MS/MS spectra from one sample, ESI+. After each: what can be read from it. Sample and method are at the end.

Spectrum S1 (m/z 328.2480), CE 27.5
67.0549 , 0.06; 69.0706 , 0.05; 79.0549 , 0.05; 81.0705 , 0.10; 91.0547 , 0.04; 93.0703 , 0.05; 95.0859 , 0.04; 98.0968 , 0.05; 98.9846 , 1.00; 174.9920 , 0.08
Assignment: Likely formula C18H30O4 ([M+NH4]+, ion C18H34NO4+). Some main peaks are unassigned, so the spectrum may be mixed.

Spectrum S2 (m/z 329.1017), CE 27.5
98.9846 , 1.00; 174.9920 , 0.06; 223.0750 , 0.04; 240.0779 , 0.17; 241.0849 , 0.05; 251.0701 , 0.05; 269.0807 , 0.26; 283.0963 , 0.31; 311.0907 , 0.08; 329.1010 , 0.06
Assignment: Likely formula C18H16O6 ([M+H]+, ion C18H17O6+). Some main peaks are unassigned, so the spectrum may be mixed.

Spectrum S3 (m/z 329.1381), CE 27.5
98.9846 , 1.00; 174.9918 , 0.08; 185.0960 , 0.08 C13H13O+; 237.1269 , 0.08 C17H17O+ (C2H4O4 lost); 265.1217 , 0.12 C18H17O2+ (CH2O2 + H2O lost); 267.1378 , 0.09 C18H19O2+ (CH2O3 lost); 269.1169 , 0.13 C17H17O3+ (C2H4O2 lost); 283.1327 , 0.42 C18H19O3+ (CH2O2 lost); 285.1479 , 0.08; 311.1278 , 0.52 C19H19O4+ (H2O lost)
Assignment: Likely formula C19H20O5 ([M+H]+, ion C19H21O5+).
Chance of each structure for C19H20O5 [M+H]+: CC1COC(c2ccc3c4c2C(=O)OC4CCC3(C)C)=C1C(=O)O (0.15); none of these (0.85)

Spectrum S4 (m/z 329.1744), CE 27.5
67.0550 , 0.17 C5H7+; 98.9846 , 0.92; 109.1014 , 0.53 C8H13+; 179.0702 , 0.32 C10H11O3+; 191.0701 , 0.16 C11H11O3+; 205.0857 , 0.22 C12H13O3+; 207.0650 , 0.44 C11H11O4+; 229.0856 , 0.17 C14H13O3+; 299.1639 , 0.36 C19H23O3+ (CH2O lost); 329.1742 , 1.00 C20H25O4+ precursor
Assignment: The ion is C20H25O4+.

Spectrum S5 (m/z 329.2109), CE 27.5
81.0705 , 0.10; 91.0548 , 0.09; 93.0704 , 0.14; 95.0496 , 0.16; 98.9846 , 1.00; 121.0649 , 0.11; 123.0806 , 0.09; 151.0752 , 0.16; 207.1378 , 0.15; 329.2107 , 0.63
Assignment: Ion formula probably C21H29O3+.

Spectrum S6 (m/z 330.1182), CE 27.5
67.0550 , 0.05 C5H7+; 69.0342 , 0.04 C4H5O+; 85.0290 , 0.09 C4H5O2+; 94.0655 , 0.08 C6H8N+; 98.9846 , 1.00; 122.0603 , 0.16 C7H8NO+; 150.0549 , 0.69 C8H8NO2+; 168.0655 , 0.86 C8H10NO3+; 176.9894 , 0.04; 330.1181 , 0.30 C14H20NO8+ precursor
Assignment: Likely formula C14H19NO8 ([M+H]+, ion C14H20NO8+).
Chance of each structure for C14H19NO8 [M+H]+: Lithospermoside, N#CC=C1C=CC(O)C(O)C1OC1OC(CO)C(O)C(O)C1O (0.11); Cc1ncc(COC2OC(CO)C(O)C(O)C2O)c(C=O)c1O (in silico) (0.05); none of these (0.84)

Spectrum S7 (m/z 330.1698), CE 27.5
98.9846 , 1.00; 169.1013 , 0.05 C13H13+; 174.9922 , 0.05; 176.9889 , 0.06; 181.1013 , 0.06 C14H13+; 198.0674 , 0.06; 209.0964 , 0.07 C15H13O+; 213.0908 , 0.56 C14H13O2+; 251.1431 , 0.22 C18H19O+ (CH5NO3 lost); 313.1431 , 0.72 C19H21O4+ (NH3 lost)
Assignment: Likely formula C19H20O4 ([M+NH4]+, ion C19H24NO4+).

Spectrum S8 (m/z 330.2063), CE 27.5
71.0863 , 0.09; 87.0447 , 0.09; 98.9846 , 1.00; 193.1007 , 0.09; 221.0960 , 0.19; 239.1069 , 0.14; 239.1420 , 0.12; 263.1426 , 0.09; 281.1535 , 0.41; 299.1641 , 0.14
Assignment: Likely formula C20H24O3 ([M+NH4]+, ion C20H28NO3+). Some main peaks are unassigned, so the spectrum may be mixed.

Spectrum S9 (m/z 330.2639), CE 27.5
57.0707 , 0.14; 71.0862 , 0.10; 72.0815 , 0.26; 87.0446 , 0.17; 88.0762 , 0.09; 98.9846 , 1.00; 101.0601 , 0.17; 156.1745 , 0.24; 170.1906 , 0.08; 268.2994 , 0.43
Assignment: The ion is C18H36NO4+.

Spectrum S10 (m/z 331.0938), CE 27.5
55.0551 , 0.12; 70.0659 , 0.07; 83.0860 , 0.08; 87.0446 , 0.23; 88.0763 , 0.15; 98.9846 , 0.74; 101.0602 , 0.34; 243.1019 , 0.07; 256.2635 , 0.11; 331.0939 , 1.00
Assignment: By mass alone: 101.0602 C5H9O2+, 88.0763 C4H10NO+, 87.0446 C4H7O2+, 83.0860 C6H11+.

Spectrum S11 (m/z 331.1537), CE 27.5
91.0547 , 0.30 C7H7+; 98.9846 , 1.00; 137.0596 , 0.70 C8H9O2+; 151.0753 , 0.87 C9H11O2+; 189.0907 , 0.29 C12H13O2+; 195.0800 , 0.30 C14H11O+; 227.1064 , 0.25 C15H15O2+; 255.1017 , 0.29 C16H15O3+ (C3H8O2 lost); 287.1276 , 0.37 C17H19O4+ (C2H4O lost); 313.1436 , 0.23 C19H21O4+ (H2O lost)
Assignment: Likely formula C19H22O5 ([M+H]+, ion C19H23O5+).

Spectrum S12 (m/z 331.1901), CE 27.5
55.0550 , 0.47 C4H7+; 83.0497 , 0.94 C5H7O+; 98.9846 , 1.00; 175.0754 , 0.18 C11H11O2+; 189.0910 , 0.16 C12H13O2+; 203.0701 , 0.13 C12H11O3+; 213.0909 , 0.16 C14H13O2+; 231.1379 , 0.13 C15H19O2+; 283.1686 , 0.13 C19H23O2+ (CH4O2 lost); 331.1901 , 0.19 C20H27O4+ precursor
Assignment: The ion is C20H27O4+.

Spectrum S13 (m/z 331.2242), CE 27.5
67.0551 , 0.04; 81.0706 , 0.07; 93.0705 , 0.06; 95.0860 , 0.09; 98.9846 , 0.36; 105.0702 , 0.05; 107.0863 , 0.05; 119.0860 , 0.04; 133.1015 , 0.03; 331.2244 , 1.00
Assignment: By mass alone: 133.1015 C10H13+, 119.0860 C9H11+, 105.0702 C8H9+, 95.0860 C7H11+, 93.0705 C7H9+. Formula candidates: C19H32NaO3+ 0.33.

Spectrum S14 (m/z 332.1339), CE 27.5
69.0343 , 0.06 C4H5O+; 85.0290 , 0.07 C4H5O2+; 108.0811 , 1.00 C7H10N+; 124.0758 , 0.14 C7H10NO+; 134.0601 , 0.11 C8H8NO+; 136.0756 , 0.15 C8H10NO+; 152.0705 , 0.68 C8H10NO2+; 170.0809 , 0.07 C8H12NO3+; 314.1230 , 0.33 C14H20NO7+ (H2O lost); 332.1335 , 0.50 C14H22NO8+ precursor
Assignment: Tentatively Pyridoxine + O-Hex, Cc1ncc(COC2OC(CO)C(O)C(O)C2O)c(CO)c1O or a related isomer (C14H21NO8, [M+H]+).
Chance of each structure for C14H21NO8 [M+H]+: Pyridoxine + O-Hex, Cc1ncc(COC2OC(CO)C(O)C(O)C2O)c(CO)c1O (0.24); Cc1ncc(COCC2OC(O)C(O)C(O)C2O)c(CO)c1O (0.06); Cc1ncc(COC2(CO)OC(CO)C(O)C2O)c(CO)c1O (0.04); none of these (0.66)

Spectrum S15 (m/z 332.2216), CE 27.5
98.9846 , 0.35; 122.0815 , 0.31; 179.0857 , 0.40 C14H11+; 197.0962 , 0.34; 213.1273 , 0.25 C15H17O+; 237.1268 , 0.57 C17H17O+ (C3H13NO2 lost); 239.1427 , 0.89 C17H19O+ (C3H11NO2 lost); 269.1893 , 1.00; 279.1743 , 0.32 C20H23O+ (2 H2O + NH3 lost); 297.1853 , 0.23 C20H25O2+ (H2O + NH3 lost)
Assignment: Ion formula probably C20H30NO3+.

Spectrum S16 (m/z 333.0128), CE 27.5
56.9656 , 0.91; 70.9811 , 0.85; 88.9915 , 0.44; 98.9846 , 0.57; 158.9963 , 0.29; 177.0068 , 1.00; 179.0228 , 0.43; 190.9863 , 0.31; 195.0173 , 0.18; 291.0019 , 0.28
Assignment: Losses from the precursor: C2H2O to 291.0019.

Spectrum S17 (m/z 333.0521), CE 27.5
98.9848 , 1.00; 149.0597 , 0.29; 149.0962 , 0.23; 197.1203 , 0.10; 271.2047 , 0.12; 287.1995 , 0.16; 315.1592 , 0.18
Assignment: Formula candidates: C16H14O6P+ 0.19.

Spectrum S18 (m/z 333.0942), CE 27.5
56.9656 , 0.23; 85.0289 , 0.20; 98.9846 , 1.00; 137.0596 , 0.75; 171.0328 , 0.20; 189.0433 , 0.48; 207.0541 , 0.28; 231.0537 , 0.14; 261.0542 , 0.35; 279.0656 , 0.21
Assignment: By mass alone: 85.0289 C4H5O2+.

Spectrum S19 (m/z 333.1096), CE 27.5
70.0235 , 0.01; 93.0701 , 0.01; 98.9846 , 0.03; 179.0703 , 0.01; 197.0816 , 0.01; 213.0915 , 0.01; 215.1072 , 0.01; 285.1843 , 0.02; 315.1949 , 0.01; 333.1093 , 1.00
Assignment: By mass alone: 93.0701 C7H9+.

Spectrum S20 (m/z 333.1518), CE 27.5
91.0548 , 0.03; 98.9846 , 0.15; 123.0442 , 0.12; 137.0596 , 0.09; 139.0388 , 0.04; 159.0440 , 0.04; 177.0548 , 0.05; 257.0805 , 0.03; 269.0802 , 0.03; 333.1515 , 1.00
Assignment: By mass alone: 139.0388 C7H7O3+, 123.0442 C7H7O2+, 91.0548 C7H7+. Possible markers: 91.0548 (benzyl or tropylium). Formula candidates: C13H26NaO8+ 0.17.

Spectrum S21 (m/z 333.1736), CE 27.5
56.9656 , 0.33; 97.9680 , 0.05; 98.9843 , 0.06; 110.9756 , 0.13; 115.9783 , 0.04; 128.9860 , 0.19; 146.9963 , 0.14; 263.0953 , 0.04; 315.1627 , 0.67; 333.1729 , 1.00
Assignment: Reads as calcium adduct ion (CaC18H29O3+).

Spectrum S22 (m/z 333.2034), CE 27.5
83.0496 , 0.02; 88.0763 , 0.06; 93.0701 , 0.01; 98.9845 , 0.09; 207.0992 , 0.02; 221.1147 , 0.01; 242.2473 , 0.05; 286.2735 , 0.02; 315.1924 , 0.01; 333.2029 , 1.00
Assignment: Losses from the precursor: H2O to 315.1924. By mass alone: 93.0701 C7H9+, 88.0763 C4H10NO+, 83.0496 C5H7O+.

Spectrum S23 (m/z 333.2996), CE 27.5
57.0707 , 1.00 C4H9+; 69.0706 , 0.04; 71.0863 , 0.86 C5H11+; 85.1018 , 0.48 C6H13+; 89.0602 , 0.65; 99.1175 , 0.05 C7H15+; 107.0706 , 0.03; 113.1326 , 0.03; 133.0859 , 0.12; 151.0964 , 0.29 C6H15O4+
Assignment: Tentatively 2-[2-(2-tridecoxyethoxy)ethoxy]ethanol, CCCCCCCCCCCCCOCCOCCOCCO or a related isomer (C19H40O4, [M+H]+).
Chance of each structure for C19H40O4 [M+H]+: 2-[2-(2-tridecoxyethoxy)ethoxy]ethanol, CCCCCCCCCCCCCOCCOCCOCCO (0.64); 2-[2-[2-(11-methyldodecoxy)ethoxy]ethoxy]ethanol, CC(C)CCCCCCCCCCOCCOCCOCCO (0.04); none of these (0.32)

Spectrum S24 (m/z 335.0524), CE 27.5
69.0737 , 0.11; 88.0763 , 0.05; 89.0389 , 0.07 C7H5+; 117.0340 , 0.10 C8H5O+; 132.1018 , 0.08; 135.0440 , 0.23 C8H7O2+; 145.0283 , 0.11 C9H5O2+; 163.0389 , 0.54 C9H7O3+; 173.0210 , 1.00 C8H6NaO3+; 185.0207 , 0.36 C9H6NaO3+
Assignment: Ion formula probably C17H12NaO6+.

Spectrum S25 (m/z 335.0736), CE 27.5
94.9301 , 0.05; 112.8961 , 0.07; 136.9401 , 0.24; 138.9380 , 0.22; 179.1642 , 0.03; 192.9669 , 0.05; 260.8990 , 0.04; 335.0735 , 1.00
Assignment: Likely inorganic or metal-containing ion.

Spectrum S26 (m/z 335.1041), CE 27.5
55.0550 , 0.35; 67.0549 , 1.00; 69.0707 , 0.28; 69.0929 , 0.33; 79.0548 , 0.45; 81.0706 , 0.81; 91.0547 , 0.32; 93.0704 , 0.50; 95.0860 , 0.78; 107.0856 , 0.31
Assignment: By mass alone: 107.0856 C8H11+, 95.0860 C7H11+, 93.0704 C7H9+, 91.0547 C7H7+, 79.0548 C6H7+. Possible markers: 91.0547 (benzyl or tropylium).

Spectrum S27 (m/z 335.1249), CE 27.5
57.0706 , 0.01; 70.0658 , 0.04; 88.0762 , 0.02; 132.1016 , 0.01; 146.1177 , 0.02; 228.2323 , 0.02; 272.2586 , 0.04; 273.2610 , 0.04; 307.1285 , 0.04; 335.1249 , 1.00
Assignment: By mass alone: 132.1016 C6H14NO2+, 88.0762 C4H10NO+.

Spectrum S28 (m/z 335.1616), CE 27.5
67.0550 , 0.21 C5H7+; 72.0451 , 0.11; 79.0548 , 0.11 C6H7+; 81.0705 , 0.23 C6H9+; 93.0705 , 0.12 C7H9+; 95.0860 , 0.17 C7H11+; 165.1277 , 0.10 C11H17O+; 251.1042 , 0.20 C15H16NaO2+ (C5H8O lost); 317.1511 , 0.10 C20H22NaO2+ (H2O lost); 335.1614 , 1.00 C20H24NaO3+ precursor
Assignment: Ion formula probably C20H24NaO3+.

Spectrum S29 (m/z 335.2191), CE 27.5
153.0063 , 0.01; 170.0401 , 0.01; 195.0986 , 0.02 C9H16NaO3+; 335.2188 , 1.00 C18H32NaO4+ precursor
Assignment: Likely formula C18H32O4 ([M+Na]+, ion C18H32NaO4+).

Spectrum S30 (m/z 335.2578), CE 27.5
55.0551 , 0.25 C4H7+; 57.0343 , 0.27 C3H5O+; 67.0550 , 1.00 C5H7+; 69.0706 , 0.24 C5H9+; 79.0548 , 0.52 C6H7+; 81.0705 , 0.83 C6H9+; 91.0547 , 0.23 C7H7+; 93.0703 , 0.53 C7H9+; 95.0859 , 0.63 C7H11+; 335.2571 , 0.75 C21H35O3+ precursor
Assignment: A weak lead: MG 18:3, C21H36O4, [M+H-H2O]+.

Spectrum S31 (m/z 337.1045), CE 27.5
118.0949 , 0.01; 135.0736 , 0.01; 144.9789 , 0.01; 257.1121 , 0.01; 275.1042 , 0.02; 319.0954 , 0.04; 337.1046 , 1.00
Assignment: Ion formula probably C18H18NaO5+.

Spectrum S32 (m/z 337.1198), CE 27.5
55.0550 , 0.37 C4H7+; 57.0343 , 0.29 C3H5O+; 67.0550 , 0.84 C5H7+; 69.0707 , 0.52 C5H9+; 79.0549 , 0.30 C6H7+; 81.0705 , 1.00 C6H9+; 83.0860 , 0.33 C6H11+; 93.0703 , 0.33 C7H9+; 95.0861 , 0.74 C7H11+; 337.1198 , 0.60 C19H22KO3+ precursor
Assignment: Ion formula probably C19H22KO3+.

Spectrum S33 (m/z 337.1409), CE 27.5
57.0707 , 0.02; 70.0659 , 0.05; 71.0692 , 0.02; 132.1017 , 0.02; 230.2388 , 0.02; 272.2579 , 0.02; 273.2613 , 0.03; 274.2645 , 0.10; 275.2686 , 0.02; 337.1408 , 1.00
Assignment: By mass alone: 132.1017 C6H14NO2+.

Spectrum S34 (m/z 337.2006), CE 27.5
85.0654 , 0.18 C5H9O+; 105.0702 , 0.32 C8H9+; 131.0856 , 0.22 C10H11+; 143.0855 , 0.39 C11H11+; 145.1011 , 0.37 C11H13+; 157.1012 , 0.24 C12H13+; 173.0961 , 0.28 C12H13O+; 185.1323 , 0.26 C14H17+; 213.1272 , 0.28; 231.1378 , 1.00 C15H19O2+
Assignment: Likely formula C19H28O5 ([M+H]+, ion C19H29O5+).
